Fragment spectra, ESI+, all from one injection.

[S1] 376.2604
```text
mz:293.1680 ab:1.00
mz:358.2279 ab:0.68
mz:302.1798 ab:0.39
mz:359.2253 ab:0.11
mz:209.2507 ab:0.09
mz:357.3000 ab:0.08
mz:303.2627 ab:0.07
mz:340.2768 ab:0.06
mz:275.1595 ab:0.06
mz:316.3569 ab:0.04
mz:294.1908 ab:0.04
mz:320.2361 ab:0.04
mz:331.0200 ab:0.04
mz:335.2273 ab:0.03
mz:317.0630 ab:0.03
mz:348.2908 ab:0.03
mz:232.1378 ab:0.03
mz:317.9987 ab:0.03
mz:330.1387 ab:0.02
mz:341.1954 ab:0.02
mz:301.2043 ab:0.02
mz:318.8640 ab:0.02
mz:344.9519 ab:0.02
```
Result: Best ion formula, uncertain: C21H34N3O3+. This scan alone may not settle the call. Much of the strong signal is not assigned to this ion. Retention 3.8 min.

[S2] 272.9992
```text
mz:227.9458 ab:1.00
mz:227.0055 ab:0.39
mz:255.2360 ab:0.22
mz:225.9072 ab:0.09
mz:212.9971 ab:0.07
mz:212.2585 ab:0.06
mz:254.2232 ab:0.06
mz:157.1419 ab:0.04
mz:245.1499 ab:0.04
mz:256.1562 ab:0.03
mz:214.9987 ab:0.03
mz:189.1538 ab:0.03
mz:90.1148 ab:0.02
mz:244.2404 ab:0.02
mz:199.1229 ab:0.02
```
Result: Reads as inorganic or metal-containing ion. This scan alone may not settle the call. Confidence 0.78. Retention 3.8 min.

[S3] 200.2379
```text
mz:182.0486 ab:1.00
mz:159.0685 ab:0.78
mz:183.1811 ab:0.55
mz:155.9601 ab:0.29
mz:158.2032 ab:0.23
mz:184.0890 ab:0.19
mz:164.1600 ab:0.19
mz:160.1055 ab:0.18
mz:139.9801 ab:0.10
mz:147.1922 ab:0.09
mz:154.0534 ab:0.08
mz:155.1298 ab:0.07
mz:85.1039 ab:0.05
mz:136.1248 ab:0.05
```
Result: Best ion formula, uncertain: C13H30N+. Much of the strong signal is not assigned to this ion. Retention 4.0 min.

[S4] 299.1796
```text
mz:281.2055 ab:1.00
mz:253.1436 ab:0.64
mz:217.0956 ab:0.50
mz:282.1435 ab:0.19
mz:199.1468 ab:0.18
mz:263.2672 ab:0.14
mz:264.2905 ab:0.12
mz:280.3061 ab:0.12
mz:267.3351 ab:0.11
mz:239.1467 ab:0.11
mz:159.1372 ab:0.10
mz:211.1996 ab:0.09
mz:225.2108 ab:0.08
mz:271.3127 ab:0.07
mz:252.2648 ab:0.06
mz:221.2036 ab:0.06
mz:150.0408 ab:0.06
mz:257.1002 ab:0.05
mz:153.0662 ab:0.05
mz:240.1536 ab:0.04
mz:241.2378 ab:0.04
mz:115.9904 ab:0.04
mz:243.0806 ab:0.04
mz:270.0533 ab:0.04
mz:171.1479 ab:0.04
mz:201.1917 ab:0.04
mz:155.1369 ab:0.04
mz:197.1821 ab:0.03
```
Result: Best ion formula, uncertain: C15H27N2O2S+. This ion alone may not settle the call. Much of the strong signal is not assigned to this ion. Retention 4.0 min.

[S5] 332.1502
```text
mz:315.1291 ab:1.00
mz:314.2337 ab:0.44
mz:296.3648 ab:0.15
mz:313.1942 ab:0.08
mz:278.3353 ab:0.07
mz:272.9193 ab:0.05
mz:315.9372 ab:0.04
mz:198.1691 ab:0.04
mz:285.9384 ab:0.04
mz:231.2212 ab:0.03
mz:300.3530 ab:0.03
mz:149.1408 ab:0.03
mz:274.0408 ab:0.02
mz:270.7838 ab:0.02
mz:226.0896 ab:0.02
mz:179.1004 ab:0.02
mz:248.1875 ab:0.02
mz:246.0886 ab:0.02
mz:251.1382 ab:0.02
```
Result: Best ion formula, uncertain: C18H22NO5+. Much of the strong signal is not assigned to this ion. Retention 4.0 min.

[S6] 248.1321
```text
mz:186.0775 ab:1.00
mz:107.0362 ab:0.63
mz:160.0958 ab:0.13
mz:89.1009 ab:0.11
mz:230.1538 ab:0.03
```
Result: Best ion formula, uncertain: C11H22NO3S+. This scan alone may not settle the call. Much of the strong signal is not assigned to this ion. Retention 3.4 min.

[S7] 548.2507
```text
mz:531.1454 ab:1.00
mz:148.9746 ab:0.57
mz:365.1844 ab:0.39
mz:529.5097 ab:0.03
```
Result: The ion is C28H38NO10+. This scan alone may not settle the call. Much of the strong signal is not assigned to this ion. Retention 3.9 min.

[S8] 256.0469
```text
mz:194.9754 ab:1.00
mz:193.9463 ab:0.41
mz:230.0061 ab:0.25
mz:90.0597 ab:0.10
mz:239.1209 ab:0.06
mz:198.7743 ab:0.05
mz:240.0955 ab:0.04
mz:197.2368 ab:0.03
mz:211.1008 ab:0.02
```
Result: The ion is C11H14NO2S2+. This scan alone may not settle the call. Much of the strong signal is not assigned to this ion. Retention 3.4 min.

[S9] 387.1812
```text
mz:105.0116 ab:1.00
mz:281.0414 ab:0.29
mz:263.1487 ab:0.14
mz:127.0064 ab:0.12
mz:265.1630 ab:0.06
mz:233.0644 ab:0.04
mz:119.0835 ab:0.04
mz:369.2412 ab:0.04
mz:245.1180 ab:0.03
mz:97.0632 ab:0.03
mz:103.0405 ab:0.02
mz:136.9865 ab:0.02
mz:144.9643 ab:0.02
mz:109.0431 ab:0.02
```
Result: Best ion formula, uncertain: C22H27O6+. This ion alone may not settle the call. Much of the strong signal is not assigned to this ion. Retention 3.6 min.

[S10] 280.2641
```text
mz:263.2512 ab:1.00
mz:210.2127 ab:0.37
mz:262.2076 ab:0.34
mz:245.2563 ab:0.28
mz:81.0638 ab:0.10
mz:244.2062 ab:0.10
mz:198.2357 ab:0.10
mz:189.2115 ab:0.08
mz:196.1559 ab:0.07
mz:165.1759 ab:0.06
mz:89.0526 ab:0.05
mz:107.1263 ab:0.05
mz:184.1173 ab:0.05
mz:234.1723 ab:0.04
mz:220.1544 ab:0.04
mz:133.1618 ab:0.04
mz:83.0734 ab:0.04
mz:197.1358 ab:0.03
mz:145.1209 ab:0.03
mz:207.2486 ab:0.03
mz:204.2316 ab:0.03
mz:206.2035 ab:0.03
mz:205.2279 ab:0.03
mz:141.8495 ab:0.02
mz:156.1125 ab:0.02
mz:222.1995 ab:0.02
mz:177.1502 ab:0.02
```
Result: Best ion formula, uncertain: C18H34NO+. Much of the strong signal is not assigned to this ion. Retention 3.4 min.

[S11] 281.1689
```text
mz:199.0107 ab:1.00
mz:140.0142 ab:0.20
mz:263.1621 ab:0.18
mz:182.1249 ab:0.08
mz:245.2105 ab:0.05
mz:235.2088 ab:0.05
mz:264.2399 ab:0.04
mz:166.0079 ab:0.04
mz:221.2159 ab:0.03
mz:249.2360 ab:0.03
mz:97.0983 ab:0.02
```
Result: Best ion formula, uncertain: C15H25N2OS+. This scan alone may not settle the call. Much of the strong signal is not assigned to this ion. Retention 4.0 min.

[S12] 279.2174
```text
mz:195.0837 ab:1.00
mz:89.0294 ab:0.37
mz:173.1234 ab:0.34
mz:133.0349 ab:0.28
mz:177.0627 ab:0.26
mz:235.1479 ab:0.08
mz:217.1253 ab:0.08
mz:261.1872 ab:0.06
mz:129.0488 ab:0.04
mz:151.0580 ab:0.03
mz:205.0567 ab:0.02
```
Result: The ion is C14H31O5+. This scan alone may not settle the call. Much of the strong signal is not assigned to this ion. Retention 3.7 min.

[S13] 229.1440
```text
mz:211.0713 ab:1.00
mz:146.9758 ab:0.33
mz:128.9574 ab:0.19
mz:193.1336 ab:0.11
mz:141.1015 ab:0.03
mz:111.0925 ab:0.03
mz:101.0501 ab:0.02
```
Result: The ion is C12H21O4+. This scan alone may not settle the call. Much of the strong signal is not assigned to this ion. Retention 3.6 min.

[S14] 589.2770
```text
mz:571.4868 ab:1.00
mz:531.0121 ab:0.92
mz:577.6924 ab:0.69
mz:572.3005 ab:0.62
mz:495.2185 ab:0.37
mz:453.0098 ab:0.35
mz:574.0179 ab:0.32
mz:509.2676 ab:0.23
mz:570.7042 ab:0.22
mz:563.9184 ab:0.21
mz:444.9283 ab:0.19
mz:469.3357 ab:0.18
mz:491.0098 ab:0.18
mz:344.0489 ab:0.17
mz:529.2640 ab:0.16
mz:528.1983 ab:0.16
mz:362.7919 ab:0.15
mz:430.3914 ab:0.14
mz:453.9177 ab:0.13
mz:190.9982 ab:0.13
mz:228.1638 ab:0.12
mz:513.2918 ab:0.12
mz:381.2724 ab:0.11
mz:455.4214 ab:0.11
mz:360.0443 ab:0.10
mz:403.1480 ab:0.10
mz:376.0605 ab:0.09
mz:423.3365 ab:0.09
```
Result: The ion is C30H41N2O10+. This ion alone may not settle the call. Much of the strong signal is not assigned to this ion. Retention 4.0 min.

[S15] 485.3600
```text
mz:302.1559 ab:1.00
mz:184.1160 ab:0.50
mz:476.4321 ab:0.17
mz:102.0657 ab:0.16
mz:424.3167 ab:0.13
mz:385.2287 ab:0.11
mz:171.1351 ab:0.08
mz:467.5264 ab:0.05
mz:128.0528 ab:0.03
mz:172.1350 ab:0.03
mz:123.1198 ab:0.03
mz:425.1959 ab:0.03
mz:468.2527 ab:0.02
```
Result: The ion is C26H49N2O6+. This scan alone may not settle the call. Much of the strong signal is not assigned to this ion. Retention 3.3 min.

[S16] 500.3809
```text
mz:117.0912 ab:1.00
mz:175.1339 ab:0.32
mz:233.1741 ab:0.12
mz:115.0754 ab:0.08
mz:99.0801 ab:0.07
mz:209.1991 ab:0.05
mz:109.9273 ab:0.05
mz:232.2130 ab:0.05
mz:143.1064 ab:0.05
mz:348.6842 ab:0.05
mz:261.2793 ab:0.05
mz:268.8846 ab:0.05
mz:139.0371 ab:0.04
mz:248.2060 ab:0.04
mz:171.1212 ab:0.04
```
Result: Likely PPG (8), CC(O)COC(C)COC(C)COC(C)COC(C)COC(C)COC(C)COC(C)CO (C24H50O9, [M+NH4]+). Confidence 0.74. Retention 3.3 min.
Ranked candidates for C24H50O9 [M+NH4]+: PPG (8), CC(O)COC(C)COC(C)COC(C)COC(C)COC(C)COC(C)COC(C)CO (0.74); OCCCOCCCOCCCOCCCOCCCOCCCOCCCOCCCO (0.05); CC(O)COC(C)COC(C)COC(C)COCC(C)OCC(C)OCC(C)OCC(C)O (0.04); other (0.17)

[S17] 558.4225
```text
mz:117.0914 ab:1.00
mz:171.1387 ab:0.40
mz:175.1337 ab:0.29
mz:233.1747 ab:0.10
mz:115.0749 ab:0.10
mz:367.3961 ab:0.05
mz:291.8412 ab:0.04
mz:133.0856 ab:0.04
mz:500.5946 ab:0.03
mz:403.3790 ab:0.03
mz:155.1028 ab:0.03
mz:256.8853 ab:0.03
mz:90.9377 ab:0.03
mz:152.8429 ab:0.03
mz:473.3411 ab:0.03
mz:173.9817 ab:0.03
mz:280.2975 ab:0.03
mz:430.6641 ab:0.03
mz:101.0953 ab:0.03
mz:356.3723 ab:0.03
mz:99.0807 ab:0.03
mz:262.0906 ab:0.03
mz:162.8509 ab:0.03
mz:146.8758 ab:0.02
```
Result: Tentatively PPG (9), CC(O)COC(C)COC(C)COC(C)COC(C)COC(C)COC(C)COC(C)COC(C)CO or a related isomer (C27H56O10, [M+NH4]+). Confidence 0.63. Retention 3.6 min.

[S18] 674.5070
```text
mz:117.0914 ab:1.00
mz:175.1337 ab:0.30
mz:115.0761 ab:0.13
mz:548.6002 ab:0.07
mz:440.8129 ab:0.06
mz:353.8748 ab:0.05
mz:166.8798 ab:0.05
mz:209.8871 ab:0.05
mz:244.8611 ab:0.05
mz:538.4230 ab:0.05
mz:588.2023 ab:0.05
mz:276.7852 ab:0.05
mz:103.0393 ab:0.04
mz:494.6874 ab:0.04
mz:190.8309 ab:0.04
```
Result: Tentatively PPG (11), CC(O)COC(C)COC(C)COC(C)COC(C)COC(C)COC(C)COC(C)COC(C)COC(C)COC(C)CO (C33H68O12, [M+NH4]+). Confidence 0.67. Retention 4.1 min.
Ranked candidates for C33H68O12 [M+NH4]+: PPG (11), CC(O)COC(C)COC(C)COC(C)COC(C)COC(C)COC(C)COC(C)COC(C)COC(C)COC(C)CO (0.67); other (0.33)

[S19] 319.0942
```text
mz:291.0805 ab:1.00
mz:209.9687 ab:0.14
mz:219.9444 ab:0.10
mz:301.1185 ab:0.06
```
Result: Best ion formula, uncertain: C16H19N2OS2+. This scan alone may not settle the call. Much of the strong signal is not assigned to this ion. Retention 4.0 min.

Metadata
Species: Homo sapiens
Mass spectrometer: LTQ Orbitrap Velos
Treatment: mock infection
Strain: HEK293T-ACE2
Material: cells
Study: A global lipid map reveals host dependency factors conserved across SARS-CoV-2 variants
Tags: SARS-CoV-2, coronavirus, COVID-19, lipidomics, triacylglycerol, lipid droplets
